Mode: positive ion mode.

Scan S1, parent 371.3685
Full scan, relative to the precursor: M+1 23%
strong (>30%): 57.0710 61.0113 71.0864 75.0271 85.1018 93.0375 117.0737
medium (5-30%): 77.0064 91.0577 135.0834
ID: By mass alone: 85.1018 C6H13+, 71.0864 C5H11+. Observed at 100 s. Energy setting: 30.

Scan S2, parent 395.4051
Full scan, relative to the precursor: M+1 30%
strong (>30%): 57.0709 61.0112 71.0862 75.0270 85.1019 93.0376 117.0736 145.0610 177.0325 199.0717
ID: By mass alone: 145.0610 C5H9N2O3+, 85.1019 C6H13+, 71.0862 C5H11+. Observed at 102 s. Energy setting: 30.

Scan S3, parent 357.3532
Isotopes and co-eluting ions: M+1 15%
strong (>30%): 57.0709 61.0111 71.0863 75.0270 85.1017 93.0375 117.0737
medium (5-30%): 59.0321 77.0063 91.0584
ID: By mass alone: 85.1017 C6H13+, 71.0863 C5H11+. Observed at 105 s. Energy setting: 30.

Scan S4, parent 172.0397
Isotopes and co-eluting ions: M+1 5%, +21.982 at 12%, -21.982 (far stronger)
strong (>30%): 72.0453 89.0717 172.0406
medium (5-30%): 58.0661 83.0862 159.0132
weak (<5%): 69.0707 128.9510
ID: The ion is C5H11NNaO2S+. This ion alone may not settle the call. Observed at 105 s. Energy setting: 30.

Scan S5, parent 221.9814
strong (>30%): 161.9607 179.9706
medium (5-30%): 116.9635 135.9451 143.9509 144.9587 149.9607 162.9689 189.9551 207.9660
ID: Reads as inorganic or metal-containing ion. Observed at 105 s. Energy setting: 30.

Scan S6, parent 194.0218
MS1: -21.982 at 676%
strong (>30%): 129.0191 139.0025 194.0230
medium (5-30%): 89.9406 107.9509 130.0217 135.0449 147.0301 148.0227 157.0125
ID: By mass alone: 129.0191 C5H5O4+. Observed at 105 s. Energy setting: 30.

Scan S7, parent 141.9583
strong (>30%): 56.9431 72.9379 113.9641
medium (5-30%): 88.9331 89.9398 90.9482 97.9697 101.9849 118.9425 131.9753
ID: Reads as inorganic or metal-containing ion. Observed at 106 s. Energy setting: 30.

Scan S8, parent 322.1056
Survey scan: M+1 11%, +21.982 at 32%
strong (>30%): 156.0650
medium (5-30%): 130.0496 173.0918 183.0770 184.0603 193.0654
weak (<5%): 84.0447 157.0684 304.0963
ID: Ion C11H20N3O6S+, likely [M+H]+ of C11H19N3O6S; structure open. Observed at 107 s. Energy setting: 30.

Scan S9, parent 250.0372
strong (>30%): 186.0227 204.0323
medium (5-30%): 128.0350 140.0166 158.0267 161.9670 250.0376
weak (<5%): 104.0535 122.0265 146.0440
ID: Ion C8H12NO6S+, likely [M+H]+ of C8H11NO6S; structure open. Class: Carboxylic acids and derivatives. Observed at 108 s. Energy setting: 30.
Chance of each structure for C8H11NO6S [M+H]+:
- 2-(2-carboxyethyl)-1,3-thiazolidine-2,4-dicarboxylic acid, O=C(O)CCC1(C(=O)O)NC(C(=O)O)CS1 0.37
- other 0.63
Peak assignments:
- 104.0535: C4H10NS+
- 122.0265: C3H8NO2S+
- 128.0350: C5H6NO3+
- 140.0166: C6H6NOS+
- 158.0267: C6H8NO2S+ loss of C2H4O4
- 186.0227: C7H8NO3S+ loss of CH2O2 + H2O
- 204.0323: C7H10NO4S+ loss of CH2O2
- 250.0376: C8H12NO6S+ (precursor)

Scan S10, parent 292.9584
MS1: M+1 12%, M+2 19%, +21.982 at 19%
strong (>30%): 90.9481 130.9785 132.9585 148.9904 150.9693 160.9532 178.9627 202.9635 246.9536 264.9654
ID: Reads as inorganic or metal-containing ion. Observed at 109 s. Energy setting: 30.

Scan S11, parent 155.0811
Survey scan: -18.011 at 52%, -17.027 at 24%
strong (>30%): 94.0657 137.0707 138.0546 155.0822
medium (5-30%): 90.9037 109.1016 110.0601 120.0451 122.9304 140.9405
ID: Ion C7H11N2O2+, likely [M+H]+ of C7H10N2O2; structure open. Observed at 109 s. Energy setting: 30.
Peak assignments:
- 94.0657: C6H8N+ loss of CH3NO2
- 110.0601: C6H8NO+ loss of CH3NO
- 120.0451: C7H6NO+ loss of H2O + NH3
- 137.0707: C7H9N2O+ loss of H2O
- 138.0546: C7H8NO2+ loss of NH3
- 155.0822: C7H11N2O2+ (precursor)

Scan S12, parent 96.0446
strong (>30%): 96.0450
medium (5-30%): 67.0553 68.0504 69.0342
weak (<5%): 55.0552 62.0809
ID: Neutral losses: HCN to 69.0342, CO to 68.0504. By mass alone: 69.0342 C4H5O+. Observed at 109 s. Energy setting: 30.

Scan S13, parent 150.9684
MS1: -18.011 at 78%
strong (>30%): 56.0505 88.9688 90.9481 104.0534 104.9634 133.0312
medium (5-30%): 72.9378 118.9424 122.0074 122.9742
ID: Likely iron adduct ion: FeC2H7O4+. Observed at 109 s. Energy setting: 30.

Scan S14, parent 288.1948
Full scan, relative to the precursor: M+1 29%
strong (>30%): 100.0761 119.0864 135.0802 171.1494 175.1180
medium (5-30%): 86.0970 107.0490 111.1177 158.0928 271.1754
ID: By mass alone: 119.0864 C9H11+, 111.1177 C8H15+, 100.0761 C5H10NO+, 86.0970 C5H12N+. Observed at 110 s. Energy setting: 30.

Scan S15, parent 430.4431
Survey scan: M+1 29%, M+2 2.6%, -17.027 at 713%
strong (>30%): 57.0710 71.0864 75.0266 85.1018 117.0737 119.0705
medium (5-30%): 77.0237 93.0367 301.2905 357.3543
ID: By mass alone: 119.0705 C5H11O3+, 85.1018 C6H13+, 77.0237 C2H5O3+, 71.0864 C5H11+. Observed at 111 s. Energy setting: 30.

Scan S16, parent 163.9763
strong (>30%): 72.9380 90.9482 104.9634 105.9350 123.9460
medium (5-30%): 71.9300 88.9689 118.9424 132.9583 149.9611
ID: Reads as inorganic or metal-containing ion. Observed at 112 s. Energy setting: 30.

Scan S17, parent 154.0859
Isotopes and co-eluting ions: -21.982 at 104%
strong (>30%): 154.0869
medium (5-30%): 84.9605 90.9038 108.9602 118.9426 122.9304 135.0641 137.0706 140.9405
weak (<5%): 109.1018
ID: Tentative composition C8H12NO2+. Observed at 112 s. Energy setting: 30.

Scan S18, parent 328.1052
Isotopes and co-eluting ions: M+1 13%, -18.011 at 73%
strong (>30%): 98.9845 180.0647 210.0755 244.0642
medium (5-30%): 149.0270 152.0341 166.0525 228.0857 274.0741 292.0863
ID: Ion C11H22NO8S+, likely [M+H]+ of C11H21NO8S; structure open. Observed at 113 s. Energy setting: 30.

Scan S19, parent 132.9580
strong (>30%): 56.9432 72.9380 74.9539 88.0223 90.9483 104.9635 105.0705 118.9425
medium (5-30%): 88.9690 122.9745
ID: Reads as inorganic or metal-containing ion. Observed at 114 s. Energy setting: 30.

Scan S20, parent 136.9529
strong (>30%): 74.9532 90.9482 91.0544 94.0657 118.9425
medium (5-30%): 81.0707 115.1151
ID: Likely iron adduct ion: FeCH5O4+. Observed at 114 s. Energy setting: 30.

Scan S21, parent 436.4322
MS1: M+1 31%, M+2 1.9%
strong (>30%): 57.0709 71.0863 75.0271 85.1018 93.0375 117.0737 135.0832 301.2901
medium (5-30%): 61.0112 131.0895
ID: By mass alone: 85.1018 C6H13+, 71.0863 C5H11+. Observed at 115 s. Energy setting: 30.

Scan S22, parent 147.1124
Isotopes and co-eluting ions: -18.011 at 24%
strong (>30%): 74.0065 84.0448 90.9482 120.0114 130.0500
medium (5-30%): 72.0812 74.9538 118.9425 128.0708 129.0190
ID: The ion is C6H15N2O2+. Much of the strong signal is not assigned to this ion. Observed at 116 s. Energy setting: 30.

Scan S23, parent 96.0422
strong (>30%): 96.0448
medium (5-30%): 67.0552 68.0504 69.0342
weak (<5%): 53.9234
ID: Tentative composition C5H6NO+. Observed at 116 s. Energy setting: 30.

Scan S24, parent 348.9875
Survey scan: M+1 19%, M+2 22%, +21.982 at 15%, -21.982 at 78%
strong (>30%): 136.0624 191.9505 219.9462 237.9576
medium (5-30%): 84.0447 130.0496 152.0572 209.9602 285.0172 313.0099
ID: Neutral losses: C5H7NO3 to 219.9462. By mass alone: 136.0624 C5H6N5+, 84.0447 C4H6NO+. Observed at 117 s. Energy setting: 30.

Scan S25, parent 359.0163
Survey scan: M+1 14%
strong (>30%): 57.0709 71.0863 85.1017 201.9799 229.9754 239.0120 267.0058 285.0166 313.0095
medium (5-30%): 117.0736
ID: Likely iron adduct ion: FeC11H15N2O8+. Observed at 118 s. Energy setting: 30.

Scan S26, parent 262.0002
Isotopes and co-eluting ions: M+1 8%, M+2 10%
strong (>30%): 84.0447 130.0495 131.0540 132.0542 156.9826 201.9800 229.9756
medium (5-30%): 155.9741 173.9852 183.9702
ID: Reads as inorganic or metal-containing ion. Observed at 118 s. Energy setting: 30.

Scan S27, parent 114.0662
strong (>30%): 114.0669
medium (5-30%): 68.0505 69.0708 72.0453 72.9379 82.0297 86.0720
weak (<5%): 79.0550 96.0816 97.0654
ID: Ion C4H8N3O+, likely [M+H]+ of C4H7N3O; structure open. Observed at 120 s. Energy setting: 30.

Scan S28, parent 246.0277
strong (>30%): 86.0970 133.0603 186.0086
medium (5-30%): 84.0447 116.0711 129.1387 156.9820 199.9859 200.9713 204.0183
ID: Neutral losses: C2H2O to 204.0183, C2H7N to 200.9713, C2H4O2 to 186.0086. By mass alone: 84.0447 C4H6NO+. Observed at 120 s. Energy setting: 30.

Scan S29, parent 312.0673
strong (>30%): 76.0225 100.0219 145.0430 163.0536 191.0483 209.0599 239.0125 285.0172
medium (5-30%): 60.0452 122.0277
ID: Likely Cys-Ser-Cys, NC(CS)C(=O)NC(CO)C(=O)NC(CS)C(=O)O or a close isomer (C9H17N3O5S2, [M+H]+). Observed at 120 s. Energy setting: 30.
Chance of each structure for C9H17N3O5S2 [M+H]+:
- Cys-Ser-Cys, NC(CS)C(=O)NC(CO)C(=O)NC(CS)C(=O)O 0.72
- other 0.28
Peak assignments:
- 60.0452: C2H6NO+
- 76.0225: C2H6NS+
- 100.0219: C4H6NS+
- 122.0277: C3H8NO2S+
- 145.0430: C5H9N2OS+
- 163.0536: C5H11N2O2S+
- 191.0483: C6H11N2O3S+
- 209.0599: C6H13N2O4S+

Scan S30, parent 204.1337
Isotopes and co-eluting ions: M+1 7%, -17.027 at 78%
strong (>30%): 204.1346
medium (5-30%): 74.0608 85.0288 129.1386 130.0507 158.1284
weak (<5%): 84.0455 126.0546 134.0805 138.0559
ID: Tentative composition C8H18N3O3+. This ion alone may not settle the call. Observed at 121 s. Energy setting: 30.
Peak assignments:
- 74.0608: C3H8NO+
- 84.0455: C4H6NO+
- 85.0288: C4H5O2+
- 126.0546: C6H8NO2+ loss of C2H10N2O
- 129.1386: C7H17N2+ loss of CHNO3
- 130.0507: C5H8NO3+ loss of C3H10N2
- 158.1284: C7H16N3O+ loss of CH2O2
- 204.1346: C8H18N3O3+ (precursor)

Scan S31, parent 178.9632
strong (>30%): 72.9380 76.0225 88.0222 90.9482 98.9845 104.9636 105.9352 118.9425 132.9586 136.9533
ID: Reads as inorganic or metal-containing ion. Observed at 122 s. Energy setting: 30.

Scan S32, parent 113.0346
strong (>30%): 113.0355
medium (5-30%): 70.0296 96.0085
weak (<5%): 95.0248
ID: [M+H]+ of C4H4N2O2, probably Uracil, O=c1cc[nH]c(=O)[nH]1. Class: Diazines. Observed at 123 s. Energy setting: 30.
Chance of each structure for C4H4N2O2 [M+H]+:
- Uracil, O=c1cc[nH]c(=O)[nH]1 0.80
- other 0.20
Peak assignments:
- 70.0296: C3H4NO+ loss of HNCO
- 95.0248: C4H3N2O+ loss of H2O
- 96.0085: C4H2NO2+ loss of NH3
- 113.0355: C4H5N2O2+ (precursor)

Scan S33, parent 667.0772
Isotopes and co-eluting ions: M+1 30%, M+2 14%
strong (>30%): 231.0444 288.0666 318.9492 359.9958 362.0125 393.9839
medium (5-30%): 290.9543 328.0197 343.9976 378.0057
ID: Unknown. Observed at 125 s. Energy setting: 30.

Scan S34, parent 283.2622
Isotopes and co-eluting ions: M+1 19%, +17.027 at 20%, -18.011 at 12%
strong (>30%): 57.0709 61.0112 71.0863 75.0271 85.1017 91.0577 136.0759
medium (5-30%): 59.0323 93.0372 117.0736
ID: The ion is C18H35O2+. Much of the strong signal is not assigned to this ion. Observed at 127 s. Energy setting: 30.

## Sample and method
Organism: Homo sapiens
Instrument: Agilent 6545 QTOF
Sample metadata: extract: 80% methanol; strain: MDA-MB-231; material: breast cancer cells; genotype: KDM2B knockdown (shKDM2B); chromatography: Reversed phase; Agilent InfityLab Poroshell 120 SB-C18 (100 x 2.1mm, 2.7um)
Dataset: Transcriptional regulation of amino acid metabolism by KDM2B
